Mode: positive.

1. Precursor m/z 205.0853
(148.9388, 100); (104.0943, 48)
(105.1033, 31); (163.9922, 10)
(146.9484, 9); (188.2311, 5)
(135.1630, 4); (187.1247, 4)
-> The ion is C12H13O3+. This scan alone may not settle the call. Some main peaks are unassigned, so the spectrum may be mixed. It comes off at 32.0 min.

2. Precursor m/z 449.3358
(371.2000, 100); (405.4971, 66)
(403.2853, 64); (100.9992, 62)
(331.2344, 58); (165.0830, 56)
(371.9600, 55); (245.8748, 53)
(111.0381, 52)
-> Ion formula probably C26H45N2O4+. This scan alone may not settle the call. It comes off at 32.0 min.

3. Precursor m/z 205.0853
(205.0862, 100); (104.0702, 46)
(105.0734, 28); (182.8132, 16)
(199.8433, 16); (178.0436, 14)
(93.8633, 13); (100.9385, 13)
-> Ion formula probably C12H13O3+. This scan alone may not settle the call. It comes off at 32.1 min.

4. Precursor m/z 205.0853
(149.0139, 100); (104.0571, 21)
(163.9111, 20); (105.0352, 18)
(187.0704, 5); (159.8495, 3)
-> Ion formula probably C12H13O3+. This scan alone may not settle the call. Some main peaks are unassigned, so the spectrum may be mixed. It comes off at 32.1 min.

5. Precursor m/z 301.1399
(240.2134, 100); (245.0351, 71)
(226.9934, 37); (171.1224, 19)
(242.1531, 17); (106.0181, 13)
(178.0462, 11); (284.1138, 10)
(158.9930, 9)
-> Ion formula probably C16H22NaO4+. This scan alone may not settle the call. It comes off at 32.2 min.

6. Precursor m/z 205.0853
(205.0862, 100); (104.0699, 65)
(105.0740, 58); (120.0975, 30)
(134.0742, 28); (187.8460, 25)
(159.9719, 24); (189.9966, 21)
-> The ion is C12H13O3+. This scan alone may not settle the call. It comes off at 32.3 min.

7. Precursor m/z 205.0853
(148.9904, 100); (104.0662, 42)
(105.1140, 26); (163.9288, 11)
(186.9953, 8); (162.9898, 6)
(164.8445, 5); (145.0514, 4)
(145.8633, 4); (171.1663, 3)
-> The ion is C12H13O3+. This scan alone may not settle the call. Some main peaks are unassigned, so the spectrum may be mixed. It comes off at 32.3 min.

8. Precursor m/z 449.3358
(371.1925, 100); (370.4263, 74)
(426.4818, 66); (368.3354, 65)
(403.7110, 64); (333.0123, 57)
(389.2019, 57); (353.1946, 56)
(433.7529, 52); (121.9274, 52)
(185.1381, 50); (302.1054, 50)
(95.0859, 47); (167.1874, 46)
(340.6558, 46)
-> Ion formula probably C26H45N2O4+. This scan alone may not settle the call. It comes off at 32.3 min.

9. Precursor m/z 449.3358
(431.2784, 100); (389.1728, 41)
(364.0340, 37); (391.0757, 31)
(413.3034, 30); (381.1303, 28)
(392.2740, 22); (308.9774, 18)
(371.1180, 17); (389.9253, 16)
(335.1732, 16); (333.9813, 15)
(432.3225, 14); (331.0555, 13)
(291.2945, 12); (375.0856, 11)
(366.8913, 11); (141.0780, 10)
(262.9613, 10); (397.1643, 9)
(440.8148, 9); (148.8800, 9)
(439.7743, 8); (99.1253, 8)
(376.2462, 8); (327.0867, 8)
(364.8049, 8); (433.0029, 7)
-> Ion formula probably C26H45N2O4+. This scan alone may not settle the call. Some main peaks are unassigned, so the spectrum may be mixed. It comes off at 32.4 min.

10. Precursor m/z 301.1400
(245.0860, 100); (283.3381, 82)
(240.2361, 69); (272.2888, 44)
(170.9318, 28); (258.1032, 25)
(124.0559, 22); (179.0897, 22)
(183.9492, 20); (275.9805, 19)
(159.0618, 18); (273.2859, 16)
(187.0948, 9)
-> Ion formula probably C16H22NaO4+. This scan alone may not settle the call. It comes off at 32.4 min.

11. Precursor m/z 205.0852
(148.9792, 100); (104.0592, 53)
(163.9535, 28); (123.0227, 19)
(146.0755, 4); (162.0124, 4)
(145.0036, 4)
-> The ion is C12H13O3+. This scan alone may not settle the call. Some main peaks are unassigned, so the spectrum may be mixed. It comes off at 32.5 min.

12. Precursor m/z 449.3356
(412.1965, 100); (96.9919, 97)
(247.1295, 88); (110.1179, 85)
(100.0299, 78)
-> Ion formula probably C26H45N2O4+. This scan alone may not settle the call. It comes off at 32.5 min.

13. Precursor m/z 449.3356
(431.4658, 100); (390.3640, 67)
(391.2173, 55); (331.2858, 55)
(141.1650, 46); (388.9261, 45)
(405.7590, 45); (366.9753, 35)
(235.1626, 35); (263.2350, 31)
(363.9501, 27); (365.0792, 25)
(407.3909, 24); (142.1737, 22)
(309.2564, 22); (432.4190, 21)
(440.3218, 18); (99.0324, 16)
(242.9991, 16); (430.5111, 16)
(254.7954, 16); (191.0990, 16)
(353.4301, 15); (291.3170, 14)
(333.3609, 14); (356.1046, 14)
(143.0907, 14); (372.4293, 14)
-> Ion formula probably C26H45N2O4+. This scan alone may not settle the call. Some main peaks are unassigned, so the spectrum may be mixed. It comes off at 32.5 min.

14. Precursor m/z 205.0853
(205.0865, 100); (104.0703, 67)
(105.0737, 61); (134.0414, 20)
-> Ion formula probably C12H13O3+. This scan alone may not settle the call. It comes off at 32.6 min.

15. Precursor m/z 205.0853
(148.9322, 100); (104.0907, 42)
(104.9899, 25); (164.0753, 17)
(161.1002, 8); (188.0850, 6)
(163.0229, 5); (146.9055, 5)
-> Ion formula probably C12H13O3+. This scan alone may not settle the call. Some main peaks are unassigned, so the spectrum may be mixed. It comes off at 32.6 min.

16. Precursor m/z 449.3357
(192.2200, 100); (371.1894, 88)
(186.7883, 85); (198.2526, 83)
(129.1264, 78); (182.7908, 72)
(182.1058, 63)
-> Ion formula probably C26H45N2O4+. This scan alone may not settle the call. It comes off at 32.7 min.

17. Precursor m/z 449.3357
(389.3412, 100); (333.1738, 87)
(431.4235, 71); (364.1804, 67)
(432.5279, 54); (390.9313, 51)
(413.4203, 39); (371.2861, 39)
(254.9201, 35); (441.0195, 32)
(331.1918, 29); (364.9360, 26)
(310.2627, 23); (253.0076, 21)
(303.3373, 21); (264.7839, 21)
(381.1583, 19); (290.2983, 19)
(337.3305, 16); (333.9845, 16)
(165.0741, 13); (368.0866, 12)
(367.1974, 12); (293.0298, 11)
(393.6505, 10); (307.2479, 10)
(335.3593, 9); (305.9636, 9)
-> Ion formula probably C26H45N2O4+. This scan alone may not settle the call. Some main peaks are unassigned, so the spectrum may be mixed. It comes off at 32.7 min.

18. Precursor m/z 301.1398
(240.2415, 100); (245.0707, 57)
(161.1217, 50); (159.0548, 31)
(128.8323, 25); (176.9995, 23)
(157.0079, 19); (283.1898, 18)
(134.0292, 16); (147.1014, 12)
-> Ion formula probably C16H22NaO4+. This scan alone may not settle the call. It comes off at 32.7 min.

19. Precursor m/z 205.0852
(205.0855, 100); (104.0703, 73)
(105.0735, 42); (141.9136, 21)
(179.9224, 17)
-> Ion formula probably C12H13O3+. This scan alone may not settle the call. It comes off at 32.8 min.

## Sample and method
Sample origin: Homo sapiens
Instrument: LTQ Velos ETD
Clinical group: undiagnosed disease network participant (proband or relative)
Method: LC-MS/MS lipidomics positive mode
Material: blood plasma
Data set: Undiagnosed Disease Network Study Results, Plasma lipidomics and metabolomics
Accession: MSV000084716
